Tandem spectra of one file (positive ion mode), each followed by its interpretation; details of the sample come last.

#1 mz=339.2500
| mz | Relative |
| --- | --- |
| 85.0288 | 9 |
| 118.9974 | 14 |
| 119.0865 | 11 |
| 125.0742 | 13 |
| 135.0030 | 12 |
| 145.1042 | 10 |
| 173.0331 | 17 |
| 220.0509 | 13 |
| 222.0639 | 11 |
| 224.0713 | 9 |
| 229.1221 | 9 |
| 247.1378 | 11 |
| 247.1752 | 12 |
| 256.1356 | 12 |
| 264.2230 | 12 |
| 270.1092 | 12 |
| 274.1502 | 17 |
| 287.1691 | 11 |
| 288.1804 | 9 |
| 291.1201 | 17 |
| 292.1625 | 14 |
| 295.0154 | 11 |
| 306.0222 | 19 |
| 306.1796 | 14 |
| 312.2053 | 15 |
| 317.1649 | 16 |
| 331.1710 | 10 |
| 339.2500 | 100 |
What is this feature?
Ion formula C18H36NaO4+; adduct and structure open. This ion alone may not settle the call. Much of the strong signal is not assigned to this ion. RT 352 s.

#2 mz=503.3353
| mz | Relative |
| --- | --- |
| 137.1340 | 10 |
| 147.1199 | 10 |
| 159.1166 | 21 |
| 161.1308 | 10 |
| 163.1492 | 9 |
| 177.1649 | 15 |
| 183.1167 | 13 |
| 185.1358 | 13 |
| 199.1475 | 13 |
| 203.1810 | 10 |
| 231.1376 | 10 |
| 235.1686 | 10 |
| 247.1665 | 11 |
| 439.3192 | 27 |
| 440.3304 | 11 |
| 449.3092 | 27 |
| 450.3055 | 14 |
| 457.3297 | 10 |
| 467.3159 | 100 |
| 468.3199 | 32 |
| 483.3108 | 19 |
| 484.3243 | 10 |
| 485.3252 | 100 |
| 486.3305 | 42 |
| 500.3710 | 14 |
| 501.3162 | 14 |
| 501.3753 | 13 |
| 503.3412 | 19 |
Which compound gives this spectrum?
Ion C30H47O6+, likely [M+H]+ of C30H46O6; structure open. Class: Prenol lipids. RT 344 s.
Assigned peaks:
  159.1166 C12H15+
  163.1492 C12H19+
  177.1649 C13H21+
  183.1167 C14H15+
  199.1475 C15H19+
  203.1810 C15H23+
  231.1376 C15H19O2+
  235.1686 C15H23O2+
  439.3192 C29H43O3+ (CH2O2 + H2O lost)
  440.3304 C29H44O3+•
  457.3297 C29H45O4+ (CH2O2 lost)
  467.3159 C30H43O4+ (2 H2O lost)
  485.3252 C30H45O5+ (H2O lost)
  503.3412 C30H47O6+ (precursor)

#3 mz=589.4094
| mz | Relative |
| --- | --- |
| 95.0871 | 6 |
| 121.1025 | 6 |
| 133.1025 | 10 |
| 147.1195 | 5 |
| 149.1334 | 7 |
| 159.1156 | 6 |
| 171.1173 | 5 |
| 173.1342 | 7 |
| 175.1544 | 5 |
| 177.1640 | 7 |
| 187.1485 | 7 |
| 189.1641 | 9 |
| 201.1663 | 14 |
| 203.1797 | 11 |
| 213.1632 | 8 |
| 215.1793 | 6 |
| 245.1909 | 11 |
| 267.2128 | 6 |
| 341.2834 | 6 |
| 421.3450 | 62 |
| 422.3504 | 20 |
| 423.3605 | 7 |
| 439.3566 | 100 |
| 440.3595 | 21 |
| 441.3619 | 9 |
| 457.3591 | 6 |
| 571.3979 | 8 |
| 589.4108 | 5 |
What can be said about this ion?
Ion C35H57O7+, likely [M+H]+ of C35H56O7; structure open. RT 352 s.
Assigned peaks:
  121.1025 C9H13+
  133.1025 C10H13+
  149.1334 C11H17+
  171.1173 C13H15+
  177.1640 C13H21+
  187.1485 C14H19+
  189.1641 C14H21+
  203.1797 C15H23+
  213.1632 C16H21+
  215.1793 C16H23+
  245.1909 C17H25O+
  267.2128 C20H27+
  341.2834 C24H37O+
  421.3450 C30H45O+
  423.3605 C30H47O+
  439.3566 C30H47O2+
  571.3979 C35H55O6+ (H2O lost)
  589.4108 C35H57O7+ (precursor)

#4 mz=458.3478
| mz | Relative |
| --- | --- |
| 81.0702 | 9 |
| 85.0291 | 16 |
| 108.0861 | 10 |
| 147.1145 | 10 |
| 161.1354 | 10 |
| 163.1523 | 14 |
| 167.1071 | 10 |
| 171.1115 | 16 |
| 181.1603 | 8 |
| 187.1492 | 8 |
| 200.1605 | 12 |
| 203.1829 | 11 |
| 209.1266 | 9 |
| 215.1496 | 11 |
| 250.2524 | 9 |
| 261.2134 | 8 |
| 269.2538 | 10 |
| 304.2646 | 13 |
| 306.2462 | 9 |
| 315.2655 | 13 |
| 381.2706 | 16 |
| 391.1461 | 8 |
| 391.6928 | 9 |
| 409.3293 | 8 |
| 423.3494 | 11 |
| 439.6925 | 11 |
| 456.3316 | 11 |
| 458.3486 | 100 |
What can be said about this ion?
Ion formula C25H48NO6+; adduct and structure open. A better scan would help confirm this. RT 379 s.

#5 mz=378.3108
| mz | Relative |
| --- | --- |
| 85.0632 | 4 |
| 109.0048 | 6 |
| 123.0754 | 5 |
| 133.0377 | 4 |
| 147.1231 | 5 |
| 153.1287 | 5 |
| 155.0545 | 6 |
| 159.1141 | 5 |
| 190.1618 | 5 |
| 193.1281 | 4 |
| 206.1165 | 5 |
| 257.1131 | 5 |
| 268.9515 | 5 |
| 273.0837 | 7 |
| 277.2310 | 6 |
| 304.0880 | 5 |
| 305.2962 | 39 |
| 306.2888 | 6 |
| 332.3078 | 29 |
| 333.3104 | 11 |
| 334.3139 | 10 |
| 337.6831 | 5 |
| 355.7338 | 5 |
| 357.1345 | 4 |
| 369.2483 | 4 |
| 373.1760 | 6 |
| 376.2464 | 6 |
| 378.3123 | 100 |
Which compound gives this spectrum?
Ion formula C22H40N3O2+; adduct and structure open. A better scan would help confirm this. RT 370 s.

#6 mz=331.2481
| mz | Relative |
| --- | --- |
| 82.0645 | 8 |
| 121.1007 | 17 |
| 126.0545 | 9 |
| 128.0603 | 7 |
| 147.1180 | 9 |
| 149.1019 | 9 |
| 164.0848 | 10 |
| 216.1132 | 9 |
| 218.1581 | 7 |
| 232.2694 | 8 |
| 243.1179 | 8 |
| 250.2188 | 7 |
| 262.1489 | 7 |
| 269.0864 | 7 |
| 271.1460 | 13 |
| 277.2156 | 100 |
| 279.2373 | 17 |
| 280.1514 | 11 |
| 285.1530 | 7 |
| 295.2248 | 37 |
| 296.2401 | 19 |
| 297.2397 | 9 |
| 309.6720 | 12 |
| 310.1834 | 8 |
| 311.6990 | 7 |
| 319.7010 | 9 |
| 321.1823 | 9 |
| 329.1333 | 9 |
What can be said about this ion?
Ion C18H35O5+, likely [M+H]+ of C18H34O5; structure open. RT 343 s.
Ranked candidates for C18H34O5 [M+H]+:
  0.04 9-hydroxyoctadecanedioic acid, O=C(O)CCCCCCCCC(O)CCCCCCCC(=O)O
  0.96 something else
Assigned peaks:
  121.1007 C9H13+
  147.1180 C11H15+
  277.2156 C18H29O2+ (3 H2O lost)

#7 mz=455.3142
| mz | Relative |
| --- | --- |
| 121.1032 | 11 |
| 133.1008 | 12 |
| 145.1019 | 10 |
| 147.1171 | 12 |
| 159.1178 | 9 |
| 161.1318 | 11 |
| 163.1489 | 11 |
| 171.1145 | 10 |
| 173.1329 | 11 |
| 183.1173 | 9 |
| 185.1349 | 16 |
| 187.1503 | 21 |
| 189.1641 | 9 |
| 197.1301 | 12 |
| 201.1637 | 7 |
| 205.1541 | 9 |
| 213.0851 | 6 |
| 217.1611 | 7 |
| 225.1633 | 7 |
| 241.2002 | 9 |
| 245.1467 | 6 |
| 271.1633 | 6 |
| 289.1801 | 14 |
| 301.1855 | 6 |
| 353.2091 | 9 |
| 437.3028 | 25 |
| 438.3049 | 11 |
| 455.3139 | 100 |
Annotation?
Best ion formula, uncertain: C29H43O4+. A better scan would help confirm this. RT 368 s.

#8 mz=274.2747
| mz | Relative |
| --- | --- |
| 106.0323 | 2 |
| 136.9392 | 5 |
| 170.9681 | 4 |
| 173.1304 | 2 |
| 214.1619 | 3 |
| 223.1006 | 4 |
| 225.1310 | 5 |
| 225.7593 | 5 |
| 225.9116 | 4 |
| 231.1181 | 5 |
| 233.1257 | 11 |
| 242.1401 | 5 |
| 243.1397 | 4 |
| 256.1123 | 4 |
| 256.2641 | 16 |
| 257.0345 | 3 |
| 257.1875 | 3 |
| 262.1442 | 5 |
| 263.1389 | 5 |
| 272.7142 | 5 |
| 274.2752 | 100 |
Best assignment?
Best ion formula, uncertain: C16H36NO2+. RT 346 s.

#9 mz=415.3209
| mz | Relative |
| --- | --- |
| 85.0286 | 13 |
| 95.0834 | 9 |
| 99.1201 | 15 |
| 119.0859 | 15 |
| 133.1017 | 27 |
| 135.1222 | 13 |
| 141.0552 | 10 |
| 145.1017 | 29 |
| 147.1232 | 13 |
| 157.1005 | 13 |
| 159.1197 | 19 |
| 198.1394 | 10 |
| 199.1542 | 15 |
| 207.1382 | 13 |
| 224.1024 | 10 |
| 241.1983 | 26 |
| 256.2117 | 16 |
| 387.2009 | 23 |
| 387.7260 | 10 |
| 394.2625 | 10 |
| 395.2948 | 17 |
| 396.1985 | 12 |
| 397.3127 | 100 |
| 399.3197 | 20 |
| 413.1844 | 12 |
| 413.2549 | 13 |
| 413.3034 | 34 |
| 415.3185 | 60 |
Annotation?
Ion formula C27H43O3+; adduct and structure open. RT 345 s.

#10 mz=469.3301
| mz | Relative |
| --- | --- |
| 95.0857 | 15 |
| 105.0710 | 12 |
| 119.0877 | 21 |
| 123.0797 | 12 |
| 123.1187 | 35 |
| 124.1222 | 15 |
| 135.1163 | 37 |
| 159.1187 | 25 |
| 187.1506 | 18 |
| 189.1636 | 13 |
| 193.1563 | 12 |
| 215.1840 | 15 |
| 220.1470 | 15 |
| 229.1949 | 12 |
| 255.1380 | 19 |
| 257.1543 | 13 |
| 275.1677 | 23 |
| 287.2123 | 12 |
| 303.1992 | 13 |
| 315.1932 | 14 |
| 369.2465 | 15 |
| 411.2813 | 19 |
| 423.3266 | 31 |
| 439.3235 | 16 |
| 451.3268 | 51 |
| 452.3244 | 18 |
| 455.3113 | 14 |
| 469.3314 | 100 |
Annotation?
Best ion formula, uncertain: C30H45O4+. A better scan would help confirm this. RT 371 s.

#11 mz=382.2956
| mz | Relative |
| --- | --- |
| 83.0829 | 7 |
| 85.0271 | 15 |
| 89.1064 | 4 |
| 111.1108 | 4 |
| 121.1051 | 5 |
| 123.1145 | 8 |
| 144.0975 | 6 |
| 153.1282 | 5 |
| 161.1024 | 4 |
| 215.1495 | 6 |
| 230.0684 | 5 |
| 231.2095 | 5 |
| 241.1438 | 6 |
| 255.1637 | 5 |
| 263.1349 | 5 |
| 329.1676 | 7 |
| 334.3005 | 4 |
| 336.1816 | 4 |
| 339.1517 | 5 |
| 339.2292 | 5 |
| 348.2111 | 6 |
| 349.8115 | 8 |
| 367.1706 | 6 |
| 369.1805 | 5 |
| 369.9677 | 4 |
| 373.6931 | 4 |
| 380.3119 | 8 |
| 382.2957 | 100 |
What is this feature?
Best ion formula, uncertain: C22H40NO4+. RT 370 s.

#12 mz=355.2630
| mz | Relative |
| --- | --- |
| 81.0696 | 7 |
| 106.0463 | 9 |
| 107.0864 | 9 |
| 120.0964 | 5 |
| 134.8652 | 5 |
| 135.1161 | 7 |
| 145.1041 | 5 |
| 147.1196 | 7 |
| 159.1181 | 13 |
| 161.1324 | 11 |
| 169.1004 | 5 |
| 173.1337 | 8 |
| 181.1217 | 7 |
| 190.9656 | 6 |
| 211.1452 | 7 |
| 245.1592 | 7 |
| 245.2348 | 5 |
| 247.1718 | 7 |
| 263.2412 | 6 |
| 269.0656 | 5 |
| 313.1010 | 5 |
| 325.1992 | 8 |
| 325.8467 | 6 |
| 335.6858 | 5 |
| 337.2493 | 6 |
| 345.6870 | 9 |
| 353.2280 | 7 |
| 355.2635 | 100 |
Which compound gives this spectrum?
Ion formula C24H35O2+; adduct and structure open. Possibly formed in the source. RT 349 s.

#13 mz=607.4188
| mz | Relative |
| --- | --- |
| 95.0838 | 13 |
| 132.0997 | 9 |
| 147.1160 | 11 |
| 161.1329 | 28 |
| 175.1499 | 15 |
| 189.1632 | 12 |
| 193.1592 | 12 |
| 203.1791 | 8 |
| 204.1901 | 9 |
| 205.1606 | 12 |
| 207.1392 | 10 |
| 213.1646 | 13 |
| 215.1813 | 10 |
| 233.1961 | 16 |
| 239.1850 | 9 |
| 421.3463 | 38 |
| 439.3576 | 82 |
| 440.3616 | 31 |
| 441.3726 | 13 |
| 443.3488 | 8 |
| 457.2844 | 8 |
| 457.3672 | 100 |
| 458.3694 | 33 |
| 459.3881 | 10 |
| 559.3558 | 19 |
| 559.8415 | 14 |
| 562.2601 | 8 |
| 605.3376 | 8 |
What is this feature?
Best ion formula, uncertain: C35H59O8+. RT 357 s.
Assigned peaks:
  147.1160 C11H15+
  161.1329 C12H17+
  189.1632 C14H21+
  193.1592 C13H21O+
  203.1791 C15H23+
  207.1392 C13H19O2+
  213.1646 C16H21+
  215.1813 C16H23+
  439.3576 C30H47O2+
  441.3726 C30H49O2+
  457.3672 C30H49O3+

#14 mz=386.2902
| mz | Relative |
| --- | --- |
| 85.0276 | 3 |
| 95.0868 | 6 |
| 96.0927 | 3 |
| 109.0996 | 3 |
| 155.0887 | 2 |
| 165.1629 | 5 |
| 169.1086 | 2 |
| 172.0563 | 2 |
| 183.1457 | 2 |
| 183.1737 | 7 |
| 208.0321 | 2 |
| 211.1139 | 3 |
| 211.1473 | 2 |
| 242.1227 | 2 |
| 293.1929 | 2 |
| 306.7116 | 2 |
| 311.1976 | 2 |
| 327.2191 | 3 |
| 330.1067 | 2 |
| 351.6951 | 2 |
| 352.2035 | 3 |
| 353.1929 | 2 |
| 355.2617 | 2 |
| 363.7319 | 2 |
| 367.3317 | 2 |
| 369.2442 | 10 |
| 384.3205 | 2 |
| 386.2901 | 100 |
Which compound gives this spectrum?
Best ion formula, uncertain: C21H40NO5+. RT 346 s.

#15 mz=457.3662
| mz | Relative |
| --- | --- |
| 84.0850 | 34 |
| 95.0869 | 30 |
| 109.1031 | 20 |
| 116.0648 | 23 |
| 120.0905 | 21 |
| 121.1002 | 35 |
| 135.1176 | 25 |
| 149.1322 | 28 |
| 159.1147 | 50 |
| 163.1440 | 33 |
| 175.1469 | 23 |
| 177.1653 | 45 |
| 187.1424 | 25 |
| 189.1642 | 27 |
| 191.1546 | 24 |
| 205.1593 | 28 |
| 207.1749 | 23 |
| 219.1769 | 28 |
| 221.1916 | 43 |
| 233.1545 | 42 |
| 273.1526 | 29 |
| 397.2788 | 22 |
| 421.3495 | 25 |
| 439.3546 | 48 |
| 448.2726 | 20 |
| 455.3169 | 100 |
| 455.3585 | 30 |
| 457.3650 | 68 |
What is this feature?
Best ion formula, uncertain: C30H49O3+. RT 361 s.

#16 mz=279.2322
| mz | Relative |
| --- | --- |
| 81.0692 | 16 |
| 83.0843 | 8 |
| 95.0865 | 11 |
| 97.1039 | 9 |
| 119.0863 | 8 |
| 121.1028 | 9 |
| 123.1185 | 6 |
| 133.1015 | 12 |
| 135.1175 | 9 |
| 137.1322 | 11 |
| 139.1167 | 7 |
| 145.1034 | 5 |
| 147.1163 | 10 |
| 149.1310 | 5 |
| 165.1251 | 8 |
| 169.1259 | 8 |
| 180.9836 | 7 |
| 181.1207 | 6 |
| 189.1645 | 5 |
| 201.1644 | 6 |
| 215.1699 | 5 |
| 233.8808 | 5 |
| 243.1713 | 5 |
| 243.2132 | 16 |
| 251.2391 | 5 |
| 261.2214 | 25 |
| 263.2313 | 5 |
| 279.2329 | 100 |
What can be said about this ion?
Ion formula C18H31O2+; adduct and structure open. RT 364 s.

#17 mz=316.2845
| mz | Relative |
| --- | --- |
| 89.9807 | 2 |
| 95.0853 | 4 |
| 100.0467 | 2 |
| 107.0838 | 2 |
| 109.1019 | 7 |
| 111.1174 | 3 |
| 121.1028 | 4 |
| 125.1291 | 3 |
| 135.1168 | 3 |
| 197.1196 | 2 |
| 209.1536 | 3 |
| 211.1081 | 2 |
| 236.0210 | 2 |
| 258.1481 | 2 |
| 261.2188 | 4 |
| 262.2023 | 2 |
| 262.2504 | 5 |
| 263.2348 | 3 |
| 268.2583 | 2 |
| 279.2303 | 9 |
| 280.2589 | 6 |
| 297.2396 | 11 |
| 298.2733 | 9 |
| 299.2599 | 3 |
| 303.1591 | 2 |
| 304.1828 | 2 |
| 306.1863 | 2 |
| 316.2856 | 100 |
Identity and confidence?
Best ion formula, uncertain: C18H38NO3+. RT 377 s.

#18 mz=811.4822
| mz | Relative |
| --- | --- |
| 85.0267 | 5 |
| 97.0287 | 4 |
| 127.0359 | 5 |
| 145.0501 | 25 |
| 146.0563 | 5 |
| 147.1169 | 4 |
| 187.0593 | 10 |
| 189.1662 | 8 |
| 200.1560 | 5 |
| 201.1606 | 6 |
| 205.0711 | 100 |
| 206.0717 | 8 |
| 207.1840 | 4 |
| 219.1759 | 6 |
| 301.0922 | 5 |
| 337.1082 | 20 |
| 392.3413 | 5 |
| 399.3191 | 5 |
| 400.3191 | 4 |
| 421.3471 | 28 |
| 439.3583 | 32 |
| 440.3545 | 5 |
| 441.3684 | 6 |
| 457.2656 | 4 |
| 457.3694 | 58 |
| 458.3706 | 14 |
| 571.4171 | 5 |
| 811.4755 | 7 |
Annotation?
Ion C43H71O14+, likely [M+H]+ of C43H70O14; structure open. Class: Prenol lipids. RT 348 s.
Assigned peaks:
  97.0287 C5H5O2+
  145.0501 C6H9O4+
  147.1169 C11H15+
  187.0593 C8H11O5+
  205.0711 C8H13O6+
  219.1759 C15H23O+
  301.0922 C13H17O8+
  337.1082 C20H17O5+
  421.3471 C30H45O+
  439.3583 C30H47O2+
  457.2656 C20H41O11+
  457.3694 C30H49O3+
  811.4755 C43H71O14+ (precursor)

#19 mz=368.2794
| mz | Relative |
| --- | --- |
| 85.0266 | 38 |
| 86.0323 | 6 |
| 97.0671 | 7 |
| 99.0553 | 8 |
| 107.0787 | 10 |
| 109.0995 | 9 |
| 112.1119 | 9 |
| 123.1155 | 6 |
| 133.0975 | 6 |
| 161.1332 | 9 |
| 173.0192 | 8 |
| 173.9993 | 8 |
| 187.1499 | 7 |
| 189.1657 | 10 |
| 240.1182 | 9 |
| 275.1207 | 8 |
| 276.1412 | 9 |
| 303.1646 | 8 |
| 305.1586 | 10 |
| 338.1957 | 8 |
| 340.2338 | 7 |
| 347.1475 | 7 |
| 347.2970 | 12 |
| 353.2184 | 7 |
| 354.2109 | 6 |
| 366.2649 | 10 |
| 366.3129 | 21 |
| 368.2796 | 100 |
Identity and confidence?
Best ion formula, uncertain: C21H38NO4+. RT 362 s.

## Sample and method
Species: Mus musculus
Mass spectrometer: maXis
Study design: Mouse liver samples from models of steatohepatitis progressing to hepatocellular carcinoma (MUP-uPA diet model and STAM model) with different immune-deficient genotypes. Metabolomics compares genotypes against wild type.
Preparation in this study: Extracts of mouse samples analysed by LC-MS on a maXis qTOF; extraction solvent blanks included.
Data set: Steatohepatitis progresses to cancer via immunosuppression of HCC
Keywords: HCC, NAFLD, NASH
Accession: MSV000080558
